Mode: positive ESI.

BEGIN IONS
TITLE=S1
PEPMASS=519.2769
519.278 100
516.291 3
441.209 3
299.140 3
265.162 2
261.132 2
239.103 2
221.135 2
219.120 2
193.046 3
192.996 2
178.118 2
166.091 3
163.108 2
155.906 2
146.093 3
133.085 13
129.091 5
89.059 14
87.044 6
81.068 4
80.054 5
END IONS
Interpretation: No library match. No confident formula. Low-mass fragments fit 129.091 C7H13O2+, 89.059 C4H9O2+, 87.044 C4H7O2+. Possible markers: 89.059 (polyethylene glycol unit). It comes off at 2.8 min.

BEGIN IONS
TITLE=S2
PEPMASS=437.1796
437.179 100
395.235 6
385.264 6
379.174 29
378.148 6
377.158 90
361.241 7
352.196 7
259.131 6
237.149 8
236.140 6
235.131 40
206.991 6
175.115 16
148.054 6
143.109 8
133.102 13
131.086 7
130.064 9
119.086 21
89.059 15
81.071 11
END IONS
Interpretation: Best ion formula, uncertain: C20H30NaO9+. This scan alone may not settle the call. It comes off at 3.0 min.
Annotated peaks: 437.179 C20H30NaO9+ (precursor); 379.174 C20H27O7+ (H3NaO2 lost); 377.158 C20H25O7+ (H5NaO2 lost); 259.131 C16H19O3+ (C4H11NaO6 lost); 235.131 C12H20NaO3+; 133.102 C10H13+; 119.086 C9H11+; 89.059 C4H9O2+

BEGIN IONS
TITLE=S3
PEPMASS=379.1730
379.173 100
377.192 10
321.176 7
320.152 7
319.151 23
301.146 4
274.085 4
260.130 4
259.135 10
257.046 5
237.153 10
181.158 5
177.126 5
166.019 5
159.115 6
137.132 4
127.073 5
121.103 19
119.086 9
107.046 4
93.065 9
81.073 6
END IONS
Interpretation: Best ion formula, uncertain: C18H28NaO7+. It comes off at 3.1 min.

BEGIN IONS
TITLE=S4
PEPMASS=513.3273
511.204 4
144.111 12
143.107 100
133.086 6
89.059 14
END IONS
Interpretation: Tentatively CCCCCC(=O)OCCOCCOCCOCCOCCOCCOCCOCCOCCO (C24H48O11, [M+H]+). This scan alone may not settle the call. It comes off at 3.0 min.
Annotated peaks: 143.107 C8H15O2+; 133.086 C6H13O3+; 89.059 C4H9O2+
Possible structures for C24H48O11 [M+H]+ (probability): CCCCCC(=O)OCCOCCOCCOCCOCCOCCOCCOCCOCCO (58%); something else (42%)

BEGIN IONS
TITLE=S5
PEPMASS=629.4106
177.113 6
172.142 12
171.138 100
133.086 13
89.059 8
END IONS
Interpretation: Tentatively CCCCCCCC(=O)OCCOCCOCCOCCOCCOCCOCCOCCOCCOCCOCCO (C30H60O13, [M+H]+). It comes off at 3.4 min.
Annotated peaks: 177.113 C8H17O4+; 171.138 C10H19O2+; 133.086 C6H13O3+; 89.059 C4H9O2+
Possible structures for C30H60O13 [M+H]+ (probability): CCCCCCCC(=O)OCCOCCOCCOCCOCCOCCOCCOCCOCCOCCOCCO (68%); CCCCC(CC)C(=O)OCCOCCOCCOCCOCCOCCOCCOCCOCCOCCOCCO (7%); something else (25%)

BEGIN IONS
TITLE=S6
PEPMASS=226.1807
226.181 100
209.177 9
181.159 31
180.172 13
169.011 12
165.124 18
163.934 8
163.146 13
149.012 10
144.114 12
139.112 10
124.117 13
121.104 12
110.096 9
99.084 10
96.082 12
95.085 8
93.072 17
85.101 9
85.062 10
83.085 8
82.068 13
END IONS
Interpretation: Ion formula C13H24NO2+; adduct and structure open. It comes off at 3.0 min.

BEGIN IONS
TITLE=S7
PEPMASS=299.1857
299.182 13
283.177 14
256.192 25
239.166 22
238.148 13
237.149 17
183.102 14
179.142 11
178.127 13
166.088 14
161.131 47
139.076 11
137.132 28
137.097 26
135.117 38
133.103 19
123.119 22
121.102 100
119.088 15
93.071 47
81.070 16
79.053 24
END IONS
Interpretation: Best ion formula, uncertain: C16H27O5+. It comes off at 3.2 min.
Annotated peaks: 299.182 C16H27O5+ (precursor); 183.102 C10H15O3+ (C6H12O2 lost); 137.132 C10H17+ (C6H10O5 lost); 137.097 C9H13O+ (C7H14O4 lost); 135.117 C10H15+ (C6H12O5 lost); 121.102 C9H13+ (C7H14O5 lost); 93.071 C7H9+; 81.070 C6H9+; 79.053 C6H7+

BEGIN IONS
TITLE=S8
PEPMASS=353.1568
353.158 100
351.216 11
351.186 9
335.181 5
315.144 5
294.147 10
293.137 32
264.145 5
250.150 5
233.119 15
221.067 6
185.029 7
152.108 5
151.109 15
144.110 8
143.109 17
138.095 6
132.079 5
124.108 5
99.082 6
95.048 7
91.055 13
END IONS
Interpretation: Best ion formula, uncertain: C16H26NaO7+. This scan alone may not settle the call. It comes off at 2.9 min.

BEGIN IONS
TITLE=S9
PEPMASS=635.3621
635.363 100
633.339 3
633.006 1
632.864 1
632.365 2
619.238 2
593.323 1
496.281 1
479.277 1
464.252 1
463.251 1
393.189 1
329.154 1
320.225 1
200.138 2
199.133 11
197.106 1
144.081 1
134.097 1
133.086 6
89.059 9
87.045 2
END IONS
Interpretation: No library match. No confident formula. Low-mass fragments fit 144.081 C10H10N+, 133.086 C6H13O3+, 89.059 C4H9O2+. Possible markers: 133.086 (polyethylene glycol unit), 89.059 (polyethylene glycol unit). It comes off at 2.9 min.

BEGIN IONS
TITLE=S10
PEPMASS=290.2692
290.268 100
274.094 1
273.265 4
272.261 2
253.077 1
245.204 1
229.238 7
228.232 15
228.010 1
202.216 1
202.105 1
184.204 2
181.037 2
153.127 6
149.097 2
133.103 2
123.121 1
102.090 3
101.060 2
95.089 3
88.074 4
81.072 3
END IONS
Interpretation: Likely formula C16H35NO3 ([M+H]+, ion C16H36NO3+). It comes off at 3.3 min.

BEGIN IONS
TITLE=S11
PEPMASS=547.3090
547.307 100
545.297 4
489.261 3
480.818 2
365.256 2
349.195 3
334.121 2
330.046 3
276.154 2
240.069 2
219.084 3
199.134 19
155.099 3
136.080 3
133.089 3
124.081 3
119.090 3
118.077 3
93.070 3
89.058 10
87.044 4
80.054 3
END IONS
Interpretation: Best ion formula, uncertain: C27H47O11+. This scan alone may not settle the call. It comes off at 2.9 min.

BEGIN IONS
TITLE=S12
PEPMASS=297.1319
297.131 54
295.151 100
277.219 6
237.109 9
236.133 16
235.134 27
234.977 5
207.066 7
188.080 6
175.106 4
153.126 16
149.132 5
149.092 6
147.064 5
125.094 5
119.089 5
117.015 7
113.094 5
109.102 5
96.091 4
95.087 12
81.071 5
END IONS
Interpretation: Ion formula C13H22NaO6+; adduct and structure open. This scan alone may not settle the call. Some main peaks are unassigned, so the spectrum may be mixed. It comes off at 3.0 min.

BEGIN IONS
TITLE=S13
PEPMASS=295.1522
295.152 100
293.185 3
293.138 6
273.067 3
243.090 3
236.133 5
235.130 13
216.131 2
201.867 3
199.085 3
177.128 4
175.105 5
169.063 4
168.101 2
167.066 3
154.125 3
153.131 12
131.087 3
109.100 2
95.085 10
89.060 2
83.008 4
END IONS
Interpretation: Best ion formula, uncertain: C14H24NaO5+. It comes off at 3.0 min.

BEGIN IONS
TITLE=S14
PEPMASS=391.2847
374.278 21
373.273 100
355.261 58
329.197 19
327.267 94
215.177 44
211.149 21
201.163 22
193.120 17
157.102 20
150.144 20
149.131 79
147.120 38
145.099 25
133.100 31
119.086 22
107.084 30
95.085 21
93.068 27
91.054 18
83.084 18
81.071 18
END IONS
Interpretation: Ion formula C24H39O4+; adduct and structure open. This scan alone may not settle the call. It comes off at 3.5 min.

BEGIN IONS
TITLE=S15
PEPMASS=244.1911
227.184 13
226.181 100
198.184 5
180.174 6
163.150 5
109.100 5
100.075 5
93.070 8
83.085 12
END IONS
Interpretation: Likely formula C13H25NO3 ([M+H]+, ion C13H26NO3+). This scan alone may not settle the call. It comes off at 3.0 min.
Annotated peaks: 226.181 C13H24NO2+ (H2O lost); 180.174 C12H22N+ (CH2O2 + H2O lost); 100.075 C5H10NO+ (C8H16O2 lost); 93.070 C7H9+ (C6H17NO3 lost); 83.085 C6H11+ (C7H15NO3 lost)
Possible structures for C13H25NO3 [M+H]+ (probability): N-Undecanoylglycine, CCCCCCCCCCC(=O)NCC(=O)O (32%); something else (68%)

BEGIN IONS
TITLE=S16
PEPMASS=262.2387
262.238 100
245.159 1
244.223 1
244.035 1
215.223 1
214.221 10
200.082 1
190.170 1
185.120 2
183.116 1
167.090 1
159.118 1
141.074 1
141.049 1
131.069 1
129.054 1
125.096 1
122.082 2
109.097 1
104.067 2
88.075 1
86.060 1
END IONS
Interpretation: Best ion formula, uncertain: C14H32NO3+. This scan alone may not settle the call. It comes off at 3.3 min.

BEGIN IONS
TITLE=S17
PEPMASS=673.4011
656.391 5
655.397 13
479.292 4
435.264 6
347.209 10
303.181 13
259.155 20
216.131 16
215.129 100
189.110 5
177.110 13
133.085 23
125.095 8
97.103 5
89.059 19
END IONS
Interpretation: Best ion formula, uncertain: C31H61O15+. This scan alone may not settle the call. It comes off at 2.9 min.

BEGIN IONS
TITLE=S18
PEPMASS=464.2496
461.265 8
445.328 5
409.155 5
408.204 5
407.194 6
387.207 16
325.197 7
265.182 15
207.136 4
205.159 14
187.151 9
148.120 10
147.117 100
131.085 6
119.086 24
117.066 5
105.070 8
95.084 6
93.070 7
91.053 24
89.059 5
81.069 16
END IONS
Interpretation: Best ion formula, uncertain: C21H38NO10+. It comes off at 3.3 min.
Annotated peaks: 265.182 C19H23N+•; 205.159 C14H21O+; 147.117 C11H15+; 131.085 C10H11+; 119.086 C9H11+; 105.070 C8H9+; 93.070 C7H9+; 91.053 C7H7+; 89.059 C4H9O2+; 81.069 C6H9+

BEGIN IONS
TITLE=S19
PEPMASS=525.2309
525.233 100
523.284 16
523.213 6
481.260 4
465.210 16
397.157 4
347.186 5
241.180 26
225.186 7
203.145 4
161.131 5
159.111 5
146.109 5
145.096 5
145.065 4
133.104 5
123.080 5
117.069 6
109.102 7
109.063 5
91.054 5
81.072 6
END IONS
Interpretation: Best ion formula, uncertain: C24H38NaO11+. It comes off at 3.2 min.

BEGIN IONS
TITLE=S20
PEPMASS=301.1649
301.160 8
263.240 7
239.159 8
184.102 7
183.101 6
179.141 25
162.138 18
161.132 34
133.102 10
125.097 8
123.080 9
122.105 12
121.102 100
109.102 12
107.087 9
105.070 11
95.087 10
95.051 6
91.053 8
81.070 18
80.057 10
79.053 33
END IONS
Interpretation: Ion formula C15H25O6+; adduct and structure open. This scan alone may not settle the call. It comes off at 3.2 min.
Annotated peaks: 183.101 C10H15O3+ (C5H10O3 lost); 161.132 C12H17+ (C3H8O6 lost); 125.097 C8H13O+ (C7H12O5 lost); 123.080 C8H11O+ (C7H14O5 lost); 121.102 C9H13+ (C6H12O6 lost); 109.102 C8H13+ (C7H12O6 lost); 105.070 C8H9+ (C7H16O6 lost); 81.070 C6H9+

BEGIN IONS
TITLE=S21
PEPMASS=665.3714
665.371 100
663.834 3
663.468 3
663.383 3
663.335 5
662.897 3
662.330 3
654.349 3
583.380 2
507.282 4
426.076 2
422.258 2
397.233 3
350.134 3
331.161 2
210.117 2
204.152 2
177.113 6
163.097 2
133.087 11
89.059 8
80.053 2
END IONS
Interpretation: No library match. No confident formula. Low-mass fragments fit 163.097 C8H11N4+, 89.059 C4H9O2+. Possible markers: 89.059 (polyethylene glycol unit). It comes off at 3.0 min.

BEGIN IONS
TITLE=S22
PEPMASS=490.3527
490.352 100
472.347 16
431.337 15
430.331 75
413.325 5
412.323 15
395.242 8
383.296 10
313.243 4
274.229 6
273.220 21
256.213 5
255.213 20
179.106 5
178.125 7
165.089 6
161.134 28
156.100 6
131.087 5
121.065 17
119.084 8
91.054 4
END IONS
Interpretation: Ion formula C29H48NO5+; adduct and structure open. This scan alone may not settle the call. It comes off at 3.3 min.

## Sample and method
Organism or sample type: Homo sapiens
Instrument: maXis
Sample metadata: method: maXis QTOF LC-MS; treatment: diet with fewer than 10 types of plants
Project: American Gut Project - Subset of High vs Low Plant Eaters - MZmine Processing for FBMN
